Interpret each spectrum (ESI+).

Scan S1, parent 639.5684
data = [(91.0539, 12, "C7H7+"), (93.0697, 21, "C7H9+"), (95.0854, 40, "C7H11+"), (97.0647, 23, "C6H9O+"), (97.1009, 14, "C7H13+"), (105.0698, 7, "C8H9+"), (107.0853, 16, "C8H11+"), (109.1009, 22, "C8H13+"), (111.1168, 5, "C8H15+"), (117.0701, 3), (119.0853, 9, "C9H11+"), (121.1009, 33, "C9H13+"), (123.1166, 9, "C9H15+"), (131.0851, 6, "C10H11+"), (133.1009, 8, "C10H13+"), (135.1164, 21, "C10H15+"), (145.1007, 4, "C11H13+"), (147.1164, 4, "C11H15+"), (149.1320, 6, "C11H17+"), (159.1170, 3), (163.1481, 3), (175.1471, 3), (187.1494, 2), (203.1794, 3), (247.2424, 2), (265.2715, 3), (282.2784, 4), (283.2802, 3), (307.2989, 100, "C21H39O+"), (311.2930, 3), (312.2958, 3), (313.2514, 8, "C22H33O+"), (315.2669, 3), (621.5244, 4), (621.6099, 18), (639.5684, 32, "C43H75O3+ (precursor)")]
ID: Tentative composition C43H75O3+. Elutes at 3586 s.

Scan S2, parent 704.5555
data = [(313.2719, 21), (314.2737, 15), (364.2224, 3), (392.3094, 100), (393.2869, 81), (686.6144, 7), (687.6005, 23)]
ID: The ion is C39H79NO7P+. This scan alone may not settle the call. Elutes at 3587 s.

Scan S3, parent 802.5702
data = [(91.0541, 3), (93.0698, 5, "C7H9+"), (95.0854, 9, "C7H11+"), (97.0647, 6, "C6H9O+"), (97.1011, 4), (105.0698, 3), (107.0854, 5, "C8H11+"), (109.1011, 7, "C8H13+"), (111.1166, 2), (119.0854, 3), (120.9659, 65), (121.1010, 8, "C9H13+"), (123.1165, 3), (133.1010, 2), (135.1166, 7, "C10H15+"), (145.9975, 15, "C2H6NNaO3P+"), (149.1324, 3), (164.0080, 100, "C2H8NNaO4P+"), (176.9921, 7, "C3H7NaO5P+"), (184.0730, 30), (203.1790, 3), (289.2888, 3), (307.2992, 34, "C21H39O+"), (389.3048, 2), (414.2736, 10, "C20H42NNaO4P+"), (427.2584, 5), (445.2682, 11, "C21H43NaO6P+"), (491.2527, 43, "C25H41NaO6P+"), (509.2620, 3), (639.5698, 16), (661.5518, 67, "C43H74NaO3+"), (679.5620, 9), (759.5281, 84, "C43H77NaO7P+ loss of C2H5N"), (802.5712, 9, "C45H82NNaO7P+ (precursor)")]
ID: Tentative composition C45H82NNaO7P+. Elutes at 3589 s.

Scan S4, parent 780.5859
data = [(389.3132, 40), (392.2807, 100, "C23H38NO4+"), (762.6180, 18)]
ID: Tentative composition C45H83NO7P+. Likely class: Glycerophospholipids. Elutes at 3594 s.

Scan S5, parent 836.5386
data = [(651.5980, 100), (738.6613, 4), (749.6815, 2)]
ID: The ion is C46H79NO10P+. This scan alone may not settle the call. Elutes at 3594 s.

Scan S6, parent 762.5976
data = [(184.0236, 56, "C7H6NO5+"), (184.9894, 2), (294.2262, 100, "C14H32NO5+"), (295.2257, 6, "C18H31O3+"), (296.3606, 10), (448.4539, 8), (664.4156, 8), (719.4155, 5), (743.9392, 2)]
ID: Likely the lipid PC 34:0 (C42H84NO8P, [M+H]+). Elutes at 3600 s.

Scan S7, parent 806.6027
data = [(184.0096, 9), (385.2822, 13), (386.3062, 22, "C25H40NO2+"), (387.2729, 15), (389.3027, 32, "C25H41O3+"), (390.2642, 18, "C23H36NO4+"), (392.3651, 4), (415.3169, 3), (418.3387, 100), (420.3242, 50), (421.3431, 78, "C23H50O4P+"), (422.3366, 45, "C22H49NO4P+"), (665.6238, 8, "C46H81O2+"), (763.5823, 6), (788.6361, 53), (789.5631, 3)]
ID: Tentative composition C47H85NO7P+. Elutes at 3601 s.

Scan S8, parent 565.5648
data = [(281.2955, 23, "C18H37N2+"), (282.2794, 95, "C18H36NO+"), (283.2828, 13), (299.3058, 35, "C18H39N2O+"), (300.3093, 5), (309.3268, 23, "C20H41N2+"), (310.3104, 100, "C20H40NO+"), (311.3138, 15), (327.3369, 35, "C20H43N2O+"), (328.3405, 6)]
ID: [M+H]+ of C36H72N2O2; probably N-[2-(hexadecanoylamino)ethyl]octadecanamide, CCCCCCCCCCCCCCCCCC(=O)NCCNC(=O)CCCCCCCCCCCCCCC or a near isomer. Elutes at 3610 s.
Structure candidates for C36H72N2O2 [M+H]+, most likely first: N-[2-(hexadecanoylamino)ethyl]octadecanamide, CCCCCCCCCCCCCCCCCC(=O)NCCNC(=O)CCCCCCCCCCCCCCC (0.73); none of these (0.27)

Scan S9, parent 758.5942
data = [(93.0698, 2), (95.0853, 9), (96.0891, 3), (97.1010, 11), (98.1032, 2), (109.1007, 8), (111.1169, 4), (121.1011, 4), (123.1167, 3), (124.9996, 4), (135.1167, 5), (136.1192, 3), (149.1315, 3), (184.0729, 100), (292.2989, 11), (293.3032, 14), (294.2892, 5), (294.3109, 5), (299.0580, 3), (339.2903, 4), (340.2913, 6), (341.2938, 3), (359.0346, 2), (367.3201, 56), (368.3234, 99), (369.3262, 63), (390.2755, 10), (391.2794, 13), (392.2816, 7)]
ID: Fragments with one fitting formula: 135.1167 C10H15+, 109.1007 C8H13+, 97.1010 C7H13+, 95.0853 C7H11+. Elutes at 3617 s.

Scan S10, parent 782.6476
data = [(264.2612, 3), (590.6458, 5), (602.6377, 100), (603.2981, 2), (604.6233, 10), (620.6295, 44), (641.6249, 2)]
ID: The ion is C46H88NO8+. This scan alone may not settle the call. Elutes at 3630 s.

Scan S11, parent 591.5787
data = [(95.0854, 2), (252.2681, 25, "C17H34N+"), (253.2713, 7), (307.3105, 28, "C20H39N2+"), (308.2946, 95, "C20H38NO+"), (309.3260, 27, "C20H41N2+"), (310.3100, 100, "C20H40NO+"), (325.3210, 44, "C20H41N2O+"), (327.3365, 43, "C20H43N2O+"), (591.5817, 6, "C38H75N2O2+ (precursor)")]
ID: [M+H]+ of C38H74N2O2; a weak lead is N-[2-[[(Z)-octadec-9-enoyl]amino]ethyl]octadecanamide, CCCCCCCCC=CCCCCCCCC(=O)NCCNC(=O)CCCCCCCCCCCCCCCCC or something close to it. Elutes at 3645 s.
Structure candidates for C38H74N2O2 [M+H]+, most likely first: N-[2-[[(Z)-octadec-9-enoyl]amino]ethyl]octadecanamide, CCCCCCCCC=CCCCCCCCC(=O)NCCNC(=O)CCCCCCCCCCCCCCCCC (0.63); none of these (0.37)

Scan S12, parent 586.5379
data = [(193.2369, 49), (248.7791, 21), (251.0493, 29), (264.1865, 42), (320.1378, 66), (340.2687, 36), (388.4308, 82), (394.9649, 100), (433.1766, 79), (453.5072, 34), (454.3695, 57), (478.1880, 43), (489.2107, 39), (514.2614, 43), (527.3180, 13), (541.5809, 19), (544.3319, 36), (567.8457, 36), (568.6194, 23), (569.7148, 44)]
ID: Tentative composition C35H72NO5+. This scan alone may not settle the call. Elutes at 3654 s.

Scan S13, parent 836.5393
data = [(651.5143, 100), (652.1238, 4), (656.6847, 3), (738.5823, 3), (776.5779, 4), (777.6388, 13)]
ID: Likely formula C46H78NO10P ([M+H]+, ion C46H79NO10P+). This scan alone may not settle the call. Elutes at 3658 s.

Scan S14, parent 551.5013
data = [(95.0855, 94, "C7H11+"), (96.0888, 9), (97.1011, 29, "C7H13+"), (98.1046, 4), (109.1011, 67, "C8H13+"), (110.1044, 7), (111.1168, 10, "C8H15+"), (123.1166, 37, "C9H15+"), (124.1201, 6), (125.1324, 7, "C9H17+"), (137.1322, 18, "C10H17+"), (151.1480, 7, "C11H19+"), (165.1634, 6, "C12H21+"), (221.2260, 8, "C16H29+"), (222.2297, 2), (239.2366, 45, "C16H31O+"), (240.2399, 14), (551.5034, 100, "C35H67O4+ (precursor)")]
ID: The ion is C35H67O4+. Elutes at 3658 s.

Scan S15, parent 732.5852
data = [(95.0854, 3), (97.1010, 2), (124.9996, 3), (184.0729, 100, "C5H15NO4P+"), (185.0767, 6), (295.3181, 2), (339.2887, 11, "C21H39O3+"), (340.2921, 20), (341.2946, 11), (368.3237, 3), (369.3268, 2), (393.2951, 3), (591.5699, 7, "C39H75O3+")]
ID: Tentative composition C41H83NO7P+. Elutes at 3664 s.

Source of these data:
Source: Mus musculus
Mass spectrometer: LTQ Orbitrap Velos
Method: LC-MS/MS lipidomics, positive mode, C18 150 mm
Extract: MPLEx chloroform/methanol, lipid phase
Strain: C57BL/6J
Time: 4 days
Material: brain cortex
Treatment: mock (PBS)
Title: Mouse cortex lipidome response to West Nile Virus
